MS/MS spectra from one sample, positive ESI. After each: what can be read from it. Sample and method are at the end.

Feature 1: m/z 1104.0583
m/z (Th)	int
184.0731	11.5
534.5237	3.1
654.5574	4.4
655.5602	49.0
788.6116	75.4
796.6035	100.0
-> Best ion formula, uncertain: C70H139N2O6+. This scan alone may not settle the call. Some main peaks are unassigned, so the spectrum may be mixed. Elutes at 7.2 min.

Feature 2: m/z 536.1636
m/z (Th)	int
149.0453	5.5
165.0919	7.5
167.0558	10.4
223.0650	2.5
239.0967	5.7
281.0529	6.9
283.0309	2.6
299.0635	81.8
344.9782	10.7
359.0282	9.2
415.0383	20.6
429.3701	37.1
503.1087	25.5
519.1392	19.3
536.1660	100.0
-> Reads as siloxane background ion. Elutes at 6.9 min.

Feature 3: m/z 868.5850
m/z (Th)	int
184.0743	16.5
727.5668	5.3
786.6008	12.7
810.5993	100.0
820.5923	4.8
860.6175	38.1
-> Best ion formula, uncertain: C51H83NO8P+. Elutes at 6.8 min.

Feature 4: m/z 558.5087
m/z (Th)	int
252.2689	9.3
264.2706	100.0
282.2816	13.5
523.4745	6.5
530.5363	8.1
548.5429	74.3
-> Ion formula C33H68NO5+; adduct and structure open. Likely class: Glycerolipids. This scan alone may not settle the call. Elutes at 7.3 min.
Peak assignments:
  m/z 252.2689 C17H34N+
  m/z 264.2706 C18H34N+
  m/z 282.2816 C18H36NO+
  m/z 523.4745 C33H63O4+ (loss of H2O + NH3)

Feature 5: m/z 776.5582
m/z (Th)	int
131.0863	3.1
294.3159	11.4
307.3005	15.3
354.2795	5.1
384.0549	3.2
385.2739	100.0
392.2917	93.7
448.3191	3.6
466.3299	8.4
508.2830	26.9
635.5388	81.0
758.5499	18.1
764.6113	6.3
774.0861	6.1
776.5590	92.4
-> Tentatively the lipid PE O-40:7 (C45H78NO7P, [M+H]+). Elutes at 7.1 min.
Peak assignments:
  m/z 294.3159 C20H40N+
  m/z 307.3005 C21H39O+
  m/z 392.2917 C20H43NO4P+
  m/z 508.2830 C27H43NO6P+
  m/z 758.5499 C45H77NO6P+ (loss of H2O)
  m/z 776.5590 C45H79NO7P+ (precursor)

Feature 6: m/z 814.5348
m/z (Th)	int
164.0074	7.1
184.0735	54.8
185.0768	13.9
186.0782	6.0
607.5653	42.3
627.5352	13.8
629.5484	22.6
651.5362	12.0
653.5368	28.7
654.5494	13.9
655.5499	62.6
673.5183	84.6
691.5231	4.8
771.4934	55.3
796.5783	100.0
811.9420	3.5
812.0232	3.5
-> Ion formula C45H78NNaO8P+; adduct and structure open. Likely class: Glycerophospholipids. Elutes at 6.9 min.
Peak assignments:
  m/z 164.0074 C2H8NNaO4P+
  m/z 673.5183 C43H70NaO4+
  m/z 771.4934 C43H73NaO8P+ (loss of C2H5N)

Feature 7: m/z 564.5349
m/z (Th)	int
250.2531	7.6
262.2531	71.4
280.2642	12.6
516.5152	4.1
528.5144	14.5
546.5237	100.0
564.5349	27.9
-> Tentatively the lipid Cer 36:2;O2 (C36H69NO3, [M+H]+). Elutes at 6.9 min.
Peak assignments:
  m/z 250.2531 C17H32N+
  m/z 262.2531 C18H32N+
  m/z 280.2642 C18H34NO+
  m/z 516.5152 C35H66NO+ (loss of CH4O2)
  m/z 528.5144 C36H66NO+ (loss of 2 H2O)
  m/z 546.5237 C36H68NO2+ (loss of H2O)
  m/z 564.5349 C36H70NO3+ (precursor)

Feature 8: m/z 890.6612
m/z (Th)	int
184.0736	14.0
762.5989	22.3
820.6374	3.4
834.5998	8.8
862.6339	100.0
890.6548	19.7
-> Likely formula C52H92NO8P ([M+H]+, ion C52H93NO8P+). This scan alone may not settle the call. Elutes at 7.1 min.
Peak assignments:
  m/z 184.0736 C5H15NO4P+
  m/z 834.5998 C48H85NO8P+ (loss of C4H8)
  m/z 862.6339 C50H89NO8P+ (loss of C2H4)

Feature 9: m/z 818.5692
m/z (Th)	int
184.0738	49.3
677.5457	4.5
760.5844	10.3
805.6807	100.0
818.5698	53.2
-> Best ion formula, uncertain: C45H82NNaO8P+. Elutes at 7.3 min.

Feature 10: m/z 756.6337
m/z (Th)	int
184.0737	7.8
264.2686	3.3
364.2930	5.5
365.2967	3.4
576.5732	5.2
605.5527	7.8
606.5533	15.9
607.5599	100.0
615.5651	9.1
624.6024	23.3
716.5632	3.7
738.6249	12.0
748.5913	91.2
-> Likely the lipid HexCer 38:1;O2 (C44H85NO8, [M+H]+). This scan alone may not settle the call. Elutes at 7.4 min.
Peak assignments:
  m/z 576.5732 C38H74NO2+
  m/z 605.5527 C39H73O4+
  m/z 738.6249 C44H84NO7+ (loss of H2O)

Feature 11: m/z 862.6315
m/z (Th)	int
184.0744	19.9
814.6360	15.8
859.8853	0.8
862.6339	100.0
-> Likely formula C50H88NO8P ([M+H]+, ion C50H89NO8P+). Elutes at 7.3 min.
Peak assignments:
  m/z 184.0744 C5H15NO4P+
  m/z 862.6339 C50H89NO8P+ (precursor)

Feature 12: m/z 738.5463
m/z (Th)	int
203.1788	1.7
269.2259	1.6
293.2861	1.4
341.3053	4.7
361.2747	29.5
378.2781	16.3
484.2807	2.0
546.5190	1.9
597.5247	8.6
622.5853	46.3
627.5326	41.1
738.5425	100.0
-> Ion formula C42H77NO7P+; adduct and structure open. Elutes at 7.0 min.
Peak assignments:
  m/z 341.3053 C21H41O3+
  m/z 361.2747 C23H37O3+
  m/z 484.2807 C25H43NO6P+
  m/z 597.5247 C40H69O3+
  m/z 738.5425 C42H77NO7P+ (precursor)

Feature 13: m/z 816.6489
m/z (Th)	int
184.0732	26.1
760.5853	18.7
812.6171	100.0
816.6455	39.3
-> Best ion formula, uncertain: C46H91NO8P+. Some main peaks are unassigned, so the spectrum may be mixed. Elutes at 7.0 min.

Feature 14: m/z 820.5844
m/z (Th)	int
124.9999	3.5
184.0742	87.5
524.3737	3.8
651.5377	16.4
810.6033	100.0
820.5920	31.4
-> Best ion formula, uncertain: C47H83NO8P+. Elutes at 6.8 min.
Peak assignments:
  m/z 184.0742 C5H15NO4P+
  m/z 820.5920 C47H83NO8P+ (precursor)

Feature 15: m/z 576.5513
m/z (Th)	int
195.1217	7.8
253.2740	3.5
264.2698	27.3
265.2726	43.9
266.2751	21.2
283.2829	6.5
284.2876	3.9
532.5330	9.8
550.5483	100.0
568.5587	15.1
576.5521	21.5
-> Best ion formula, uncertain: C34H74NO5+. This scan alone may not settle the call. Elutes at 7.4 min.

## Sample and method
Sample origin: Mus musculus
Material: retinal tissue
Sex: male
Method: QTOF positive mode
Genotype: ABCA1/ABCG1 double knockout, RPE specific (Tyrosinase Cre)
Time: 1 year old
Data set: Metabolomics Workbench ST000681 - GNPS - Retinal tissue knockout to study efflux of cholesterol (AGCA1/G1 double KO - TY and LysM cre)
